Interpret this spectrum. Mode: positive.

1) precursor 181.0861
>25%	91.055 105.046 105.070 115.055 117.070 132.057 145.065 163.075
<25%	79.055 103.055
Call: Main product ions: 145.065 C10H9O+, 115.055 C9H7+, 91.055 C7H7+. C10H13O3+; most likely C10H12O3 as [M+H]+. No structure assigned. Confidence 0.85. Retention time: 244 s.

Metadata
Source given for the study: food fermentation metagenome
Mass spectrometer: maXis
Study design: Global FoodOmics study of food samples including chocolate, tea, egg, dairy and others from a plate of fermented or ethanol-extracted foods. Runs are different food items analysed by LC-MS/MS, plus solvent blanks and standards. The design is a survey of food types rather than a treatment comparison.
Run details: extract: ethanol; food item: relief tonics; material: plant; method: C18 RP-UHPLC, positive mode, maXis Impact
Title: GFOP - Food - Plate6 chocolate tea egg
